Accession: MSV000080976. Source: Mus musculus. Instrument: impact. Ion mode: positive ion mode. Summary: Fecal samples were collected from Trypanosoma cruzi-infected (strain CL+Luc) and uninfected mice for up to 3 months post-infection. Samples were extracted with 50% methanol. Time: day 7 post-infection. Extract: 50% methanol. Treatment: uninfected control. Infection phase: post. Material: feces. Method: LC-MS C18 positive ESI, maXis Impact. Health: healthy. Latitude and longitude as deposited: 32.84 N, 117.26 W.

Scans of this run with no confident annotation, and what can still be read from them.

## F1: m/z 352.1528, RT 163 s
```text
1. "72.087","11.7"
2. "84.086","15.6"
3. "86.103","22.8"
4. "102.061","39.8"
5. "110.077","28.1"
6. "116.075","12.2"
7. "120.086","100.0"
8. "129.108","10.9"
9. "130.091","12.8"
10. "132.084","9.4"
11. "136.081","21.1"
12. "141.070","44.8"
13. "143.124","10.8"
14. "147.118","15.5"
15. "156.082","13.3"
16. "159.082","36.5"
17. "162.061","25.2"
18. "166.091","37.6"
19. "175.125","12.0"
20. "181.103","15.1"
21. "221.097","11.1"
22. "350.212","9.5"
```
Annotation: Ion C16H22N3O6+, likely [M+H]+ of C16H21N3O6; structure open.

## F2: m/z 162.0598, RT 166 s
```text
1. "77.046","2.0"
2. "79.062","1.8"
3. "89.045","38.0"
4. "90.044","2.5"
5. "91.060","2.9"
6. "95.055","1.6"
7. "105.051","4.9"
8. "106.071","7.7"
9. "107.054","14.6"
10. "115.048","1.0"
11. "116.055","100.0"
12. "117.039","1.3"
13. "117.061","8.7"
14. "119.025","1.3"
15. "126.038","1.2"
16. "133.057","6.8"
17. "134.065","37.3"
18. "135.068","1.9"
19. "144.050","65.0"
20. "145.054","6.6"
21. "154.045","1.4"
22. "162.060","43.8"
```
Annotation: Ion C6H12NO2S+, likely [M+H]+ of C6H11NO2S; structure open. This scan alone may not settle the call. Estimated probability 0.76.
Assigned peaks: m/z 106.071 C4H12NS+ (loss of C2O2) | m/z 107.054 C4H11OS+ (loss of C2HNO) | m/z 116.055 C5H10NS+ (loss of CH2O2) | m/z 134.065 C5H12NOS+ (loss of CO) | m/z 144.050 C6H10NOS+ (loss of H2O) | m/z 162.060 C6H12NO2S+ (precursor)

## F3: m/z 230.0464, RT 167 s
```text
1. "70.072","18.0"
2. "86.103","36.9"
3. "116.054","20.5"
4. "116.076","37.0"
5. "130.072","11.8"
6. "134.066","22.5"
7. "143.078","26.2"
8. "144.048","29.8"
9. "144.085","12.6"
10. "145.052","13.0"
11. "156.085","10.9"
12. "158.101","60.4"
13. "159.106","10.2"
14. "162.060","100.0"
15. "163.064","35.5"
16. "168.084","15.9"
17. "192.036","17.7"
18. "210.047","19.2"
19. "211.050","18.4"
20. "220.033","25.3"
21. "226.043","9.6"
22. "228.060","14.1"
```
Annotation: Tentative composition C7H13NNaO4S+. Another ion of the same compound would help confirm this. Much of the strong signal is not assigned to this ion.

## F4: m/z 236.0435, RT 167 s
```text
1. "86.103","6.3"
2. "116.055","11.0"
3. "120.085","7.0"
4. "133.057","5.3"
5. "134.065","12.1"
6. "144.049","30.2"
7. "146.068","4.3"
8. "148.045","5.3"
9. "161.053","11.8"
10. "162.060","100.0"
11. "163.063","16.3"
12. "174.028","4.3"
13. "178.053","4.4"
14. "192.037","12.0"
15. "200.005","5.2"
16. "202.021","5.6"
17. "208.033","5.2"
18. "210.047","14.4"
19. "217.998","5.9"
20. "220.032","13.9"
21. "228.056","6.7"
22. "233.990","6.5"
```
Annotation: Candidate ion formulas, none certain: C8H14NO3S2+ 0.12.

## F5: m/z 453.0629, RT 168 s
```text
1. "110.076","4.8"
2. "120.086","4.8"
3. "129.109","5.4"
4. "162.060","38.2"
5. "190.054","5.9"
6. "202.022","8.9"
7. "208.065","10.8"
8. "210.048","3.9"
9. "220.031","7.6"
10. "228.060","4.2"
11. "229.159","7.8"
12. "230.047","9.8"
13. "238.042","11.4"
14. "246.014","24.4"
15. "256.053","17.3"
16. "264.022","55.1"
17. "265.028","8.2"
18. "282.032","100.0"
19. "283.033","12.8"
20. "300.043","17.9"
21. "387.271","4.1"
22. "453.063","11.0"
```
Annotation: Candidate ion formulas, none certain: C18H17N2O10S+ 0.22.

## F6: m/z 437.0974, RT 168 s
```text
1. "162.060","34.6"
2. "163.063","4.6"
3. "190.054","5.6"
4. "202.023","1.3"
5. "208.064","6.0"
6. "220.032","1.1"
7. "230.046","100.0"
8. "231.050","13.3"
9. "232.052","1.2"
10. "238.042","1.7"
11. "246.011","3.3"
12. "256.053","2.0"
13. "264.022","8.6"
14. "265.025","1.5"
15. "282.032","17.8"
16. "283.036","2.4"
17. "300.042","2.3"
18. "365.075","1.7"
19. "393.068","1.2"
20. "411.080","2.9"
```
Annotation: Tentative composition C20H18N2NaO8+. Estimated probability 0.87.
Assigned peaks: m/z 230.046 C12H8NO4+

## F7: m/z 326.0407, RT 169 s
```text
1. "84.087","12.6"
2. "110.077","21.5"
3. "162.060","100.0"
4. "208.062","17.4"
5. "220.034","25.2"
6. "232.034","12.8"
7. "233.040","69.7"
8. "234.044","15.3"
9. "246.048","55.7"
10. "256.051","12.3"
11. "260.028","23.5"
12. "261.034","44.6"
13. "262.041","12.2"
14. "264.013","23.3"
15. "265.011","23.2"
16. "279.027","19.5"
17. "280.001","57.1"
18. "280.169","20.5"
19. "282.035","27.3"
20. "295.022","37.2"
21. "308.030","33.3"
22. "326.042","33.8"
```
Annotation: The ion is C11H12N5O3S2+.

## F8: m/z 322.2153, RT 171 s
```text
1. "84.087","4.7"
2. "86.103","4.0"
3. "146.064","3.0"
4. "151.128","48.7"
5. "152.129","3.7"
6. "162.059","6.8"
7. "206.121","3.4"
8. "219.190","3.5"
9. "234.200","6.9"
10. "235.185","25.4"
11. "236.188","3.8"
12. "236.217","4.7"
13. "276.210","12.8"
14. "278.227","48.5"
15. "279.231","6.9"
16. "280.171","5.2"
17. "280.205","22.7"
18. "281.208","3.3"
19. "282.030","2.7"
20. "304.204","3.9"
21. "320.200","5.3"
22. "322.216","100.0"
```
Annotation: Precursor loses C2H2O to 280.205, C3H6 to 280.171, CO2 to 278.227, CH2O2 to 276.210.

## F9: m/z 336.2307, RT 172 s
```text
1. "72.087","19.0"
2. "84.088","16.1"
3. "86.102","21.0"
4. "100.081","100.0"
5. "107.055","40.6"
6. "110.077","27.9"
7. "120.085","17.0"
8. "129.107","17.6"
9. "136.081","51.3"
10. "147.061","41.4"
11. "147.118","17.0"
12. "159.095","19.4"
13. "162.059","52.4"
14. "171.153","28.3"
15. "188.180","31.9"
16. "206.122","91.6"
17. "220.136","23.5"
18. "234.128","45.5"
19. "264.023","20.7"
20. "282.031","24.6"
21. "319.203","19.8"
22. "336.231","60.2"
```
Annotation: Tentative composition C18H30N3O3+. This scan alone may not settle the call. Much of the strong signal is not assigned to this ion.

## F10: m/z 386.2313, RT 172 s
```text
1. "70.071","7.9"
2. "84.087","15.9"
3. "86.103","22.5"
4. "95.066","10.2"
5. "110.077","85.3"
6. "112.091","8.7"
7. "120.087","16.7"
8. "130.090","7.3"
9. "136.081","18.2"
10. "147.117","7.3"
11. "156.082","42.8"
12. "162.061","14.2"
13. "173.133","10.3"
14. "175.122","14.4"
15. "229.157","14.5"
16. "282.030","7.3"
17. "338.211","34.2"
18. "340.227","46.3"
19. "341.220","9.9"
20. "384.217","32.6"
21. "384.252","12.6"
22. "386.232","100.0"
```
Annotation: Tentative composition C18H32N3O6+. This scan alone may not settle the call.

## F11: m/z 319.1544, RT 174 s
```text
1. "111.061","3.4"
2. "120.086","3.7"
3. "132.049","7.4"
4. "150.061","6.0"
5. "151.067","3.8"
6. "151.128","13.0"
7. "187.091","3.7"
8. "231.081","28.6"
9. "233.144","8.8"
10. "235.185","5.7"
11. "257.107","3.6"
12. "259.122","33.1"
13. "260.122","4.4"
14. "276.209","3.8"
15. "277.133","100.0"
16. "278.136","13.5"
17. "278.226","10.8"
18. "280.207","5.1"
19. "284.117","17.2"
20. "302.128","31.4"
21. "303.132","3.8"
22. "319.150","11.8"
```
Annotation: Tentative composition C14H19N6O3+. This scan alone may not settle the call. Estimated probability 0.69.
Assigned peaks: m/z 259.122 C13H15N4O2+ (loss of CH4N2O) | m/z 277.133 C13H17N4O3+ (loss of CH2N2) | m/z 284.117 C14H14N5O2+ (loss of H2O + NH3) | m/z 302.128 C14H16N5O3+ (loss of NH3) | m/z 319.150 C14H19N6O3+ (precursor)

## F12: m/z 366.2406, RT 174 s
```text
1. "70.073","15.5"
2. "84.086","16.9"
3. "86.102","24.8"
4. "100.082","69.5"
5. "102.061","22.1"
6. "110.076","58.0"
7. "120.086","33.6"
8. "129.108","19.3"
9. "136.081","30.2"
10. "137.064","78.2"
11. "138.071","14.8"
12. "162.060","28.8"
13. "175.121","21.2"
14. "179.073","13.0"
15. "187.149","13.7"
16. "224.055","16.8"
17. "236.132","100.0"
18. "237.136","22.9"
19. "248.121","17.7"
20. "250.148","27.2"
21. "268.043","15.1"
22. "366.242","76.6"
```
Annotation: Ion C19H32N3O4+, likely [M+H]+ of C19H31N3O4; structure open. Much of the strong signal is not assigned to this ion.

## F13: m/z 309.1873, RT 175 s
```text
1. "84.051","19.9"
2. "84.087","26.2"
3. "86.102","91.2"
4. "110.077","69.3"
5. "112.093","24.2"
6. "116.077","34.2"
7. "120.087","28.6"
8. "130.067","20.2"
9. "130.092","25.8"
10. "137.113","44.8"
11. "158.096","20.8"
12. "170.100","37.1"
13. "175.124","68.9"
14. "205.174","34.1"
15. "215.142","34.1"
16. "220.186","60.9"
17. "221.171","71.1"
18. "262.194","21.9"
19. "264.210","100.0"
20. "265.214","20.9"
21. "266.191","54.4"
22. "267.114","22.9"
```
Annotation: Low-mass fragments fit 130.067 C9H8N+.

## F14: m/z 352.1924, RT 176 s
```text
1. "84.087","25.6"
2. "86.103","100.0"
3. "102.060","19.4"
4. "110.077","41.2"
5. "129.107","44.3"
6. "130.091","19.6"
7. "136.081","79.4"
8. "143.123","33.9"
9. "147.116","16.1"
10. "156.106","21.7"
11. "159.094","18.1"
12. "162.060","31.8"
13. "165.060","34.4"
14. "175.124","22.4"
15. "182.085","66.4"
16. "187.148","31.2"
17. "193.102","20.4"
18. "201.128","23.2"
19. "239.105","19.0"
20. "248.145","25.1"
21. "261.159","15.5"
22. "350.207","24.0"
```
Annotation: Unknown.

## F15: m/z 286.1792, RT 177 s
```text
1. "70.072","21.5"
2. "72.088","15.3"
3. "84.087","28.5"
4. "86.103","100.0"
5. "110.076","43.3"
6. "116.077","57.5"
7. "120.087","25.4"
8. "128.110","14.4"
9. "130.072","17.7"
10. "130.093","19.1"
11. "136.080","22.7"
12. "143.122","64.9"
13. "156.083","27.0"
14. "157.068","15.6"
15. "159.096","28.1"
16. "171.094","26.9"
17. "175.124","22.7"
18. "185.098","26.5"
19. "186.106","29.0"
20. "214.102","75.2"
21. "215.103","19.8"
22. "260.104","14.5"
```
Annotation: Ion C13H24N3O4+, likely [M+H]+ of C13H23N3O4; structure open. Much of the strong signal is not assigned to this ion.

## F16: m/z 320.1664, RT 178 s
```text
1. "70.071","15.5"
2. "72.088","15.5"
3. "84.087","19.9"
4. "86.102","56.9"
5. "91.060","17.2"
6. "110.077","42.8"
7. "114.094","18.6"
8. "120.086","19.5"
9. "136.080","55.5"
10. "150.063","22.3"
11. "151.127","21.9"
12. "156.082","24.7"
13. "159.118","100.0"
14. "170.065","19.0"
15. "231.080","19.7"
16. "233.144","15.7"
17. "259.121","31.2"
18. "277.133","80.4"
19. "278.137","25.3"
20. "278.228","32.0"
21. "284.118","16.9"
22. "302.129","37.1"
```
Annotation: Ion C13H26N3O4S+, likely [M+H]+ of C13H25N3O4S; structure open. This scan alone may not settle the call. Estimated probability 0.78.
Assigned peaks: m/z 120.086 C5H14NS+ | m/z 136.080 C5H14NOS+ (loss of C8H12N2O3) | m/z 156.082 C11H10N+ (loss of C2H16N2O4S) | m/z 159.118 C12H15+ (loss of CH11N3O4S) | m/z 170.065 C8H12NOS+ (loss of C5H14N2O3) | m/z 231.080 C9H15N2O3S+ (loss of C4H11NO)

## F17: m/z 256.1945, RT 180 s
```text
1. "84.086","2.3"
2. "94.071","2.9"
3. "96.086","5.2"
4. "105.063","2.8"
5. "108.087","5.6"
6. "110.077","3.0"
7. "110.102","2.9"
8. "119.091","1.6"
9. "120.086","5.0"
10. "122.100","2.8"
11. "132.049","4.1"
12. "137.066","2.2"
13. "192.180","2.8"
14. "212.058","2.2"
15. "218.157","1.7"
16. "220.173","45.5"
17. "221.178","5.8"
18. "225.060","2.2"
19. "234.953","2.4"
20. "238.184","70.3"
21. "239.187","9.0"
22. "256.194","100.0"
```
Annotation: Tentative composition C14H26NO3+. This scan alone may not settle the call.

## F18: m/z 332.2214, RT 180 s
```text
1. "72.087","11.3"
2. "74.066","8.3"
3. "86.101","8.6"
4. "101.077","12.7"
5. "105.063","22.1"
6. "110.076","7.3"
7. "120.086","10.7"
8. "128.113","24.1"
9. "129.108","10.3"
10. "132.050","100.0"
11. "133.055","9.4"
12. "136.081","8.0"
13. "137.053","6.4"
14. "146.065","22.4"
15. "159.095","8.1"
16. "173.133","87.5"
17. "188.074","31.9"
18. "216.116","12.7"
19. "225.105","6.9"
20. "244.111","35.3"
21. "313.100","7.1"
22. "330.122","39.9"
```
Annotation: Ion C15H30N3O5+, likely [M+H]+ of C15H29N3O5; structure open. Much of the strong signal is not assigned to this ion.

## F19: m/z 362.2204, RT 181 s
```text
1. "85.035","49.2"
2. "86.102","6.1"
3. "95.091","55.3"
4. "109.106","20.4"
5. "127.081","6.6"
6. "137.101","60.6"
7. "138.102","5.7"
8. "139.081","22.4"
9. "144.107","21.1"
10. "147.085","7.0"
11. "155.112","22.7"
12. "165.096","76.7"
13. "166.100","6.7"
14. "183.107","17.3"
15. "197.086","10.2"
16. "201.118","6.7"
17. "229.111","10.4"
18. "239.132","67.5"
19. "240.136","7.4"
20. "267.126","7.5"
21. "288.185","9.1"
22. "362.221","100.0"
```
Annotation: Tentative composition C17H32NO7+. Much of the strong signal is not assigned to this ion.

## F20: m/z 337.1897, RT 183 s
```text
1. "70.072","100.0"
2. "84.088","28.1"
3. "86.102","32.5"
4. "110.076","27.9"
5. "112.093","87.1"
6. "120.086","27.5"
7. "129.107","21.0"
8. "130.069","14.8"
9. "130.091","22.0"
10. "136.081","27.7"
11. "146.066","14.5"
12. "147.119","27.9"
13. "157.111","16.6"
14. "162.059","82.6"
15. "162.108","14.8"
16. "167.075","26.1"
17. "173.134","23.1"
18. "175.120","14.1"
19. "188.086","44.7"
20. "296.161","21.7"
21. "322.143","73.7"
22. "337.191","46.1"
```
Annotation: Tentative composition C16H25N4O4+. This scan alone may not settle the call. Much of the strong signal is not assigned to this ion.

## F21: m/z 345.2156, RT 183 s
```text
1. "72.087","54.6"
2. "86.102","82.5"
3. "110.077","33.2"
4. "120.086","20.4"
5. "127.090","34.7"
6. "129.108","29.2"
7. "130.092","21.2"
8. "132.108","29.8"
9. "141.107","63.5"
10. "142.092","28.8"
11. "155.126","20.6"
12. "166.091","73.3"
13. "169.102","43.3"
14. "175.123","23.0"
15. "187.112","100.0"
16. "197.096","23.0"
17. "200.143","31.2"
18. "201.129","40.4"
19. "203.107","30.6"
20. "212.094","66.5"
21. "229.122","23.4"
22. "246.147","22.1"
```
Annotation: Ion C15H29N4O5+, likely [M+H]+ of C15H28N4O5; structure open. Much of the strong signal is not assigned to this ion.

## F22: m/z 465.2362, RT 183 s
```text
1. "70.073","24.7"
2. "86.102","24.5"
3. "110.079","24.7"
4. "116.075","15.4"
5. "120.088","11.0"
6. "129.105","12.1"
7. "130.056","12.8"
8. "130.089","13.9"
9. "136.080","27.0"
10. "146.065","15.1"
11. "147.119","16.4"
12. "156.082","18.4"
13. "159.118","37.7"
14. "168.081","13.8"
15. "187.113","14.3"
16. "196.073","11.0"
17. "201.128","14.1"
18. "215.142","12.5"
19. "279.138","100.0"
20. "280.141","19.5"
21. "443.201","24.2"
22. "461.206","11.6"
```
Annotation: Ion C22H33N4O7+, likely [M+H]+ of C22H32N4O7; structure open.
